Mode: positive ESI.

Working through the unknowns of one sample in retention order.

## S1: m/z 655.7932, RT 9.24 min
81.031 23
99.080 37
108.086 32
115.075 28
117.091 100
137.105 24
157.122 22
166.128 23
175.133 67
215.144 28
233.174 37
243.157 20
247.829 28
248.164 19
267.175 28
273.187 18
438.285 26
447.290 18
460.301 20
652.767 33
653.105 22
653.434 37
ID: Low-mass fragments fit 117.091 C6H13O2+, 115.075 C6H11O2+. Formula: undetermined. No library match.

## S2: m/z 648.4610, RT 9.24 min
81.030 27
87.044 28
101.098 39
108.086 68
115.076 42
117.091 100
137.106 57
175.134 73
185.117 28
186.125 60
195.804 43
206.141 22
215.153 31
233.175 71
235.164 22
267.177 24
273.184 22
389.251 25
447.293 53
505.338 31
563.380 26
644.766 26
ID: Low-mass fragments fit 137.106 C8H13N2+, 117.091 C6H13O2+, 87.044 C4H7O2+. Formula: undetermined. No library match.

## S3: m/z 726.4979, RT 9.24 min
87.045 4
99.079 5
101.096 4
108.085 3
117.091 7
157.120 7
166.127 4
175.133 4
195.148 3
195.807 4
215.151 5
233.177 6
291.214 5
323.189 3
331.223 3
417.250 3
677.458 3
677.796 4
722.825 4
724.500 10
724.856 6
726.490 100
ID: Low-mass fragments fit 117.091 C6H13O2+, 101.096 C6H13O+. Formula: undetermined. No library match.

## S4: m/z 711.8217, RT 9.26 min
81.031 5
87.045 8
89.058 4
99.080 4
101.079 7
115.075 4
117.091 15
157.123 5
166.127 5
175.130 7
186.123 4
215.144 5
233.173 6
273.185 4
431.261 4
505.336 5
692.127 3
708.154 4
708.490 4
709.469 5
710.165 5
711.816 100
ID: Low-mass fragments fit 117.091 C6H13O2+, 115.075 C6H11O2+. Formula: undetermined. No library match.

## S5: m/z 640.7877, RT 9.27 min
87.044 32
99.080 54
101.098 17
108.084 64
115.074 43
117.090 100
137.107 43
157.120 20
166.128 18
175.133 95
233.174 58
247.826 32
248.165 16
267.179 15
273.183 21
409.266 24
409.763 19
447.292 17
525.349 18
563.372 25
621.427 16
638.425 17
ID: Low-mass fragments fit 137.107 C8H13N2+, 87.044 C4H7O2+. Formula: undetermined. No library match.

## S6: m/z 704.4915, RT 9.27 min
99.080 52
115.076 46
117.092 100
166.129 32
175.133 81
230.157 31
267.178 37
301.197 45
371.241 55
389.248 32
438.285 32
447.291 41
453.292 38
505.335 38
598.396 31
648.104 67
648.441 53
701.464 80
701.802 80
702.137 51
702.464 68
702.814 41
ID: Low-mass fragments fit 115.076 C6H11O2+, 99.080 C6H11O+. Formula: undetermined. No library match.

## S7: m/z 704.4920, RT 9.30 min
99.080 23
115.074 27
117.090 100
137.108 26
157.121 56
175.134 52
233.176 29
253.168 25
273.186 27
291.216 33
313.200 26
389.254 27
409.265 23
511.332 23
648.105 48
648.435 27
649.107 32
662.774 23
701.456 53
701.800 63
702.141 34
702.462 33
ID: Formula: undetermined. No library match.

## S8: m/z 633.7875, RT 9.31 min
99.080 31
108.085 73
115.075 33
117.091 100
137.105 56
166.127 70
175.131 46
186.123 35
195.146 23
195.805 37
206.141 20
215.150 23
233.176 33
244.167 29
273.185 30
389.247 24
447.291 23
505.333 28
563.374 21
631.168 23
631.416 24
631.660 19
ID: Low-mass fragments fit 117.091 C6H13O2+, 115.075 C6H11O2+, 99.080 C6H11O+. Formula: undetermined. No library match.

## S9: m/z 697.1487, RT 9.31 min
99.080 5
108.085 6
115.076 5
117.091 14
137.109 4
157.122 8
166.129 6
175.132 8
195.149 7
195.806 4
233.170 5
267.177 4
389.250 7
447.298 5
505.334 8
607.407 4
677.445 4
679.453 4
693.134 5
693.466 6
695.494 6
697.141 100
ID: Low-mass fragments fit 157.122 C9H17O2+, 117.091 C6H13O2+, 115.076 C6H11O2+. Formula: undetermined. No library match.

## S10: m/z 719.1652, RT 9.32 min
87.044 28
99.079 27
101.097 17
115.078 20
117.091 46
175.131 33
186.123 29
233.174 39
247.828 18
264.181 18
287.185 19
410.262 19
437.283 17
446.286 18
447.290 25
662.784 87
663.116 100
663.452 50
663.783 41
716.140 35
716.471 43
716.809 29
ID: Low-mass fragments fit 117.091 C6H13O2+, 87.044 C4H7O2+. Formula: undetermined. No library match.

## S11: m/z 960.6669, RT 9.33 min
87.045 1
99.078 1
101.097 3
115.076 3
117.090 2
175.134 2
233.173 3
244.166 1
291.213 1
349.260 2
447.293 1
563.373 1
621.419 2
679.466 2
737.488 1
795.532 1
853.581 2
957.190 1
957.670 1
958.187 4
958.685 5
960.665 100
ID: Low-mass fragments fit 115.076 C6H11O2+, 101.097 C6H13O+. Formula: undetermined. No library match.

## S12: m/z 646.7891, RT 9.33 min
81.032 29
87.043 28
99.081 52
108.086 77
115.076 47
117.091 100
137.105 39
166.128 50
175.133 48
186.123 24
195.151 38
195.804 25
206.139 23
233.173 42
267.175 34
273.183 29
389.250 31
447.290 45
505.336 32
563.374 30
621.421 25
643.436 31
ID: Low-mass fragments fit 117.091 C6H13O2+, 115.076 C6H11O2+, 99.081 C6H11O+, 87.043 C4H7O2+. Formula: undetermined. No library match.

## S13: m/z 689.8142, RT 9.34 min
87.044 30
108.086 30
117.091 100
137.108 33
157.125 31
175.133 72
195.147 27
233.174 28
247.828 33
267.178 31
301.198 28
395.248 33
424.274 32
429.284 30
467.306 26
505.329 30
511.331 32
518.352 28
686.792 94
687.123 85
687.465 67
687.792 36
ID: Low-mass fragments fit 137.108 C8H13N2+, 117.091 C6H13O2+, 87.044 C4H7O2+. Formula: undetermined. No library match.

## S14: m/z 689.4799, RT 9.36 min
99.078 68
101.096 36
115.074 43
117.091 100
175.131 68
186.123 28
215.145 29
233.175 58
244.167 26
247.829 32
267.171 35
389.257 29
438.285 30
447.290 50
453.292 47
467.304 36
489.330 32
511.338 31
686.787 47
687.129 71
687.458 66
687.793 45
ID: Low-mass fragments fit 117.091 C6H13O2+, 101.096 C6H13O+. Formula: undetermined. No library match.

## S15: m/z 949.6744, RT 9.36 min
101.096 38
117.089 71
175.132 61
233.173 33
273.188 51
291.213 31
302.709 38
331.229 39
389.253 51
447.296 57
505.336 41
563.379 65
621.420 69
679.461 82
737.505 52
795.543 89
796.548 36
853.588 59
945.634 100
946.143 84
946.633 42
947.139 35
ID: Low-mass fragments fit 101.096 C6H13O+. Formula: undetermined. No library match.

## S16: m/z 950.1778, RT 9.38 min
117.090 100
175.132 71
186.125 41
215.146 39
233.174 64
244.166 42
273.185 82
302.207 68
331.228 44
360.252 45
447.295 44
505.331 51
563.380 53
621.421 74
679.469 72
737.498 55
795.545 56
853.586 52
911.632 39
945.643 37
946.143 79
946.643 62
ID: Formula: undetermined. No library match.

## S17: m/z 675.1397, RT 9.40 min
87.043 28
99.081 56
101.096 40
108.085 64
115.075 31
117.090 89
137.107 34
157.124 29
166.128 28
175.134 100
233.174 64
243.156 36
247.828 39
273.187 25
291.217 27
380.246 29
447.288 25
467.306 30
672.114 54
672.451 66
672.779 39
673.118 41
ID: Low-mass fragments fit 137.107 C8H13N2+, 101.096 C6H13O+, 99.081 C6H11O+. Formula: undetermined. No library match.

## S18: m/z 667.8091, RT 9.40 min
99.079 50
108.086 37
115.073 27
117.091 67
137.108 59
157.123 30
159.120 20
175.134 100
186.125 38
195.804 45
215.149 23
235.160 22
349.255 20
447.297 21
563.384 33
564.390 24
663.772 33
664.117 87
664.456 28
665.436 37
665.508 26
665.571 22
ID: Low-mass fragments fit 117.091 C6H13O2+. Formula: undetermined. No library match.

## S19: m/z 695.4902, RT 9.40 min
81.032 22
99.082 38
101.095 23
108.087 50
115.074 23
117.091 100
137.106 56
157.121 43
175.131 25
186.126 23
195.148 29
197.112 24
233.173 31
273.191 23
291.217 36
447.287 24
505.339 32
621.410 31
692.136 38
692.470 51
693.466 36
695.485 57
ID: Low-mass fragments fit 117.091 C6H13O2+. Formula: undetermined. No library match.

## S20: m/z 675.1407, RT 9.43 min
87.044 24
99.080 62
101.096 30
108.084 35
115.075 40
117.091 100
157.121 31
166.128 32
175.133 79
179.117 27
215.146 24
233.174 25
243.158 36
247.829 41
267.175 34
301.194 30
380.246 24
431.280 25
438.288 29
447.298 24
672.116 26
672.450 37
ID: Low-mass fragments fit 117.091 C6H13O2+, 101.096 C6H13O+, 99.080 C6H11O+, 87.044 C4H7O2+. Formula: undetermined. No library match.

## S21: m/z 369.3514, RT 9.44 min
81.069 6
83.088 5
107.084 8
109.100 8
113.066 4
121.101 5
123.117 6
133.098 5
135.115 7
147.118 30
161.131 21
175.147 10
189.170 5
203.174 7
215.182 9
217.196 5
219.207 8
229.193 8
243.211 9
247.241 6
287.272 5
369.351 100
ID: Ion formula C27H45+; adduct and structure open.

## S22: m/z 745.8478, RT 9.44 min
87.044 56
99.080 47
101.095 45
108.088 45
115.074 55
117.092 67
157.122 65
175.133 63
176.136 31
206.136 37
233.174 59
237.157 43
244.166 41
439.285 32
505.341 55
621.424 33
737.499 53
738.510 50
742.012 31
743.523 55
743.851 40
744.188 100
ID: Low-mass fragments fit 157.122 C9H17O2+, 99.080 C6H11O+, 87.044 C4H7O2+. Formula: undetermined. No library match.
